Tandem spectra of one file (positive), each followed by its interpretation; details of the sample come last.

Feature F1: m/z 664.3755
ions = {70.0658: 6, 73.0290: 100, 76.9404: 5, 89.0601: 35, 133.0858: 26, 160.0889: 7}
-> Low-mass fragments fit 89.0601 C4H9O2+, 73.0290 C3H5O2+, 70.0658 C4H8N+. Often a marker: 89.0601 (polyethylene glycol unit); isomers are possible. Retention 10.6 min.

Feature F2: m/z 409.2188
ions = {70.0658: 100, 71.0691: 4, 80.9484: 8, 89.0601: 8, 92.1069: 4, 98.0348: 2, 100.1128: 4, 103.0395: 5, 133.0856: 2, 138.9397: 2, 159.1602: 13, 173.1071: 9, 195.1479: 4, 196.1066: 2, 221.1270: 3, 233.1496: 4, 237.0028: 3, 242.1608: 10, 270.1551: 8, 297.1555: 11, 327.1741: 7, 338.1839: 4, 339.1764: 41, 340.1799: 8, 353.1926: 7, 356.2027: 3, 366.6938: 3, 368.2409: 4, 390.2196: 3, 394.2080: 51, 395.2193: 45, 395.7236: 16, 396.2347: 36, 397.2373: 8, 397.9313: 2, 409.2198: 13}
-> Low-mass fragments fit 89.0601 C4H9O2+, 70.0658 C4H8N+. Often a marker: 70.0658 (proline immonium); isomers are possible. Retention 8.9 min.

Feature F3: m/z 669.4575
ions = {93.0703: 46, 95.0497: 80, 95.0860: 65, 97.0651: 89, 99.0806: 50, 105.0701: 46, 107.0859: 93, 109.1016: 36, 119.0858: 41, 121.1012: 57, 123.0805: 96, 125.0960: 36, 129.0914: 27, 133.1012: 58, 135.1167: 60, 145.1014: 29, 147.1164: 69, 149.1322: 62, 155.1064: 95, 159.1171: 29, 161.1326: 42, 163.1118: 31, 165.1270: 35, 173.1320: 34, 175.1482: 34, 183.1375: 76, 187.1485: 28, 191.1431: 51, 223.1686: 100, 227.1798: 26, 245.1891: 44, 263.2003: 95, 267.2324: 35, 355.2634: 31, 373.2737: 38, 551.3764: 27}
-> Low-mass fragments fit 161.1326 C12H17+, 159.1171 C12H15+, 145.1014 C11H13+, 135.1167 C10H15+, 133.1012 C10H13+, 129.0914 C7H13O2+, 123.0805 C8H11O+, 121.1012 C9H13+, 119.0858 C9H11+, 109.1016 C8H13+, 107.0859 C8H11+, 105.0701 C8H9+, 99.0806 C6H11O+, 97.0651 C6H9O+, 95.0860 C7H11+, 95.0497 C6H7O+, 93.0703 C7H9+. Retention 10.5 min.

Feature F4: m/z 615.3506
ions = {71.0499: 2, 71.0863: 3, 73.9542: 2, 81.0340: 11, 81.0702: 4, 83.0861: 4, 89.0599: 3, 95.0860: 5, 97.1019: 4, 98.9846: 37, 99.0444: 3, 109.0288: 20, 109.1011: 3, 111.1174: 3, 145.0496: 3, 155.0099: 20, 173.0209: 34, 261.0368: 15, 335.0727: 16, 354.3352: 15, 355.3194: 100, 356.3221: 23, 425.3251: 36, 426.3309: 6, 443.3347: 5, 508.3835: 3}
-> Low-mass fragments fit 109.0288 C6H5O2+, 81.0340 C5H5O+. Retention 10.6 min.

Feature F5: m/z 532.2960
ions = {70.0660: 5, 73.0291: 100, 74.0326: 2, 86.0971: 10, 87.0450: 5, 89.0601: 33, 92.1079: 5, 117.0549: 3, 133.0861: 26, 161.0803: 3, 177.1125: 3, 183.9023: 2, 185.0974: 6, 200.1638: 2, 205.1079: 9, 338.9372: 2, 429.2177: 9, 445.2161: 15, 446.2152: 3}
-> Low-mass fragments fit 133.0861 C6H13O3+, 89.0601 C4H9O2+, 86.0971 C5H12N+, 73.0291 C3H5O2+. Often a marker: 133.0861 (polyethylene glycol unit), 89.0601 (polyethylene glycol unit); isomers are possible. Retention 9.2 min.

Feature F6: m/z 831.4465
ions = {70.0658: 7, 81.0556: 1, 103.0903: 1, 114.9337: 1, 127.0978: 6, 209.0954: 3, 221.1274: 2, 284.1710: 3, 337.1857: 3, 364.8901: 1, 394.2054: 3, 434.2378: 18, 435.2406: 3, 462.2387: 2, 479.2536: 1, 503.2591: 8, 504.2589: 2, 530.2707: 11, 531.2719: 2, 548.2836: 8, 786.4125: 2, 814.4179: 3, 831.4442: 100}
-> Low-mass fragments fit 127.0978 C5H11N4+, 70.0658 C4H8N+. Often a marker: 70.0658 (proline immonium); isomers are possible. Retention 9.1 min.

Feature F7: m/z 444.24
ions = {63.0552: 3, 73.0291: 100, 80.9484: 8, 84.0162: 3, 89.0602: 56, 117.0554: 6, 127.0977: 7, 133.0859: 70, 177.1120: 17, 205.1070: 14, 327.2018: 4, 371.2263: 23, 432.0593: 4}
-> Low-mass fragments fit 127.0977 C5H11N4+, 117.0554 C5H9O3+, 89.0602 C4H9O2+, 73.0291 C3H5O2+. Often a marker: 89.0602 (polyethylene glycol unit); isomers are possible. Retention 9.0 min.

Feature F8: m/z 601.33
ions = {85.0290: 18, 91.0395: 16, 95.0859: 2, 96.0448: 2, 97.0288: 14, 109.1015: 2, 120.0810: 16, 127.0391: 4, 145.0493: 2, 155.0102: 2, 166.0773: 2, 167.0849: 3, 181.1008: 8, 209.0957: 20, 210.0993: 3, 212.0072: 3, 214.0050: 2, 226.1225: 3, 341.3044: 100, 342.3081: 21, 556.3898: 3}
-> Low-mass fragments fit 120.0810 C8H10N+, 97.0288 C5H5O2+, 91.0395 C3H7O3+, 85.0290 C4H5O2+. Often a marker: 120.0810 (phenylalanine immonium); isomers are possible. Retention 10.0 min.

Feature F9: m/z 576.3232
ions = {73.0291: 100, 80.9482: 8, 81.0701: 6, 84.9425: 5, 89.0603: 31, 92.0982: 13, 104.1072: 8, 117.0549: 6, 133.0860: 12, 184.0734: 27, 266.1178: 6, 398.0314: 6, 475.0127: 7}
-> Low-mass fragments fit 133.0860 C6H13O3+, 117.0549 C5H9O3+, 104.1072 C5H14NO+, 89.0603 C4H9O2+, 81.0701 C6H9+, 73.0291 C3H5O2+. Often a marker: 89.0603 (polyethylene glycol unit); isomers are possible. Retention 10.5 min.

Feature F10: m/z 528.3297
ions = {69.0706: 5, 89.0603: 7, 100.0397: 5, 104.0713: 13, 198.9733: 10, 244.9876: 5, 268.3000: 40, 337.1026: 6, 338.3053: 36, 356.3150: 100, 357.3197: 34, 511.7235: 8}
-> Low-mass fragments fit 104.0713 C4H10NO2+, 89.0603 C4H9O2+, 69.0706 C5H9+. Retention 10.6 min.

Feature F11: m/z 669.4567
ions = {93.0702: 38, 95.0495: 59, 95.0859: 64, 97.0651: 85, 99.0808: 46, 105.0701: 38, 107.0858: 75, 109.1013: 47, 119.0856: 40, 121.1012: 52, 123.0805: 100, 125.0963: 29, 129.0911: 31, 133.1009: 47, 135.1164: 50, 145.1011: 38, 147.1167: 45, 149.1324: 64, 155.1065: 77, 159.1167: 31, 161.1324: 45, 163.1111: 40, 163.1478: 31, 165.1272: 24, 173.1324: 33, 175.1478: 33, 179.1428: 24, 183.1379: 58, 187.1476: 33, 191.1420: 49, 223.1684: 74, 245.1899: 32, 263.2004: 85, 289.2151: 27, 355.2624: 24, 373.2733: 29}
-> Low-mass fragments fit 173.1324 C13H17+, 161.1324 C12H17+, 149.1324 C11H17+, 147.1167 C11H15+, 145.1011 C11H13+, 129.0911 C7H13O2+, 125.0963 C8H13O+, 123.0805 C8H11O+, 121.1012 C9H13+, 119.0856 C9H11+, 109.1013 C8H13+, 107.0858 C8H11+, 105.0701 C8H9+, 99.0808 C6H11O+, 97.0651 C6H9O+, 95.0859 C7H11+, 95.0495 C6H7O+, 93.0702 C7H9+. Retention 10.3 min.

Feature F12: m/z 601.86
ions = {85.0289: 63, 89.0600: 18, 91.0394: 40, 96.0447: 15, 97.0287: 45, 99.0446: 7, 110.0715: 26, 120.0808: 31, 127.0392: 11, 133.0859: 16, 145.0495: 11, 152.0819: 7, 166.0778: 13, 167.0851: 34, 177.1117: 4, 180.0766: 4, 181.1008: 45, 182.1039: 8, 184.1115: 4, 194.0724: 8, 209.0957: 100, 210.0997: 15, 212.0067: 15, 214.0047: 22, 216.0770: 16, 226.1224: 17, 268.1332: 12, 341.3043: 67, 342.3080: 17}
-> Low-mass fragments fit 152.0819 C7H10N3O+, 127.0392 C6H7O3+, 120.0808 C8H10N+, 110.0715 C5H8N3+, 99.0446 C5H7O2+, 97.0287 C5H5O2+, 96.0447 C5H6NO+, 91.0394 C3H7O3+, 89.0600 C4H9O2+, 85.0289 C4H5O2+. Often a marker: 120.0808 (phenylalanine immonium), 110.0715 (histidine immonium), 89.0600 (polyethylene glycol unit); isomers are possible. Retention 9.1 min.

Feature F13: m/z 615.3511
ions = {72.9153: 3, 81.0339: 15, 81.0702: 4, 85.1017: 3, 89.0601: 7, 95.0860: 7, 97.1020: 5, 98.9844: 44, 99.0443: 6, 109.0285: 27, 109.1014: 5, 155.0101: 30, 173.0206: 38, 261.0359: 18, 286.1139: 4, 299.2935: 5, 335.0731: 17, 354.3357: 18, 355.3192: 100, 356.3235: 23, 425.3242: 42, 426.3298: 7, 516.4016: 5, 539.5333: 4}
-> Low-mass fragments fit 109.0285 C6H5O2+, 99.0443 C5H7O2+, 97.1020 C7H13+, 95.0860 C7H11+, 89.0601 C4H9O2+, 81.0339 C5H5O+. Retention 10.4 min.

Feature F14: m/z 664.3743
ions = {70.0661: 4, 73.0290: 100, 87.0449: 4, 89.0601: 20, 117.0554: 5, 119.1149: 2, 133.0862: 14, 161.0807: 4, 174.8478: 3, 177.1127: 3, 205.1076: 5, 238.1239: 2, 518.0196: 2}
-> Low-mass fragments fit 133.0862 C6H13O3+, 89.0601 C4H9O2+, 73.0290 C3H5O2+. Often a marker: 89.0601 (polyethylene glycol unit); isomers are possible. Retention 9.4 min.

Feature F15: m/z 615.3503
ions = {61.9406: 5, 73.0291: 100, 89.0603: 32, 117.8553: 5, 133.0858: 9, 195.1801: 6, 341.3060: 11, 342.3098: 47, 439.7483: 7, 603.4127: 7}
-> Low-mass fragments fit 89.0603 C4H9O2+, 73.0291 C3H5O2+. Often a marker: 89.0603 (polyethylene glycol unit); isomers are possible. Retention 10.4 min.

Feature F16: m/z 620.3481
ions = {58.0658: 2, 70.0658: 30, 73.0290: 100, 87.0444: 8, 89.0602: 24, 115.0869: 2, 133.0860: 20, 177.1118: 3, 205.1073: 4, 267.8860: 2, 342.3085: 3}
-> Low-mass fragments fit 133.0860 C6H13O3+, 89.0602 C4H9O2+, 87.0444 C4H7O2+, 73.0290 C3H5O2+, 70.0658 C4H8N+. Often a marker: 133.0860 (polyethylene glycol unit), 89.0602 (polyethylene glycol unit), 70.0658 (proline immonium); isomers are possible. Retention 9.3 min.

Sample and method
Organism or sample type: Theonella swinhoei
Mass spectrometer: Q Exactive
Study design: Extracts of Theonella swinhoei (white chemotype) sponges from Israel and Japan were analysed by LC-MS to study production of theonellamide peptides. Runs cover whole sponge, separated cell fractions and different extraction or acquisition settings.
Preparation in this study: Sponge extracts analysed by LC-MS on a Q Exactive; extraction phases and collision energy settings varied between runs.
Project: Theonella swinhoei (white chemotype)
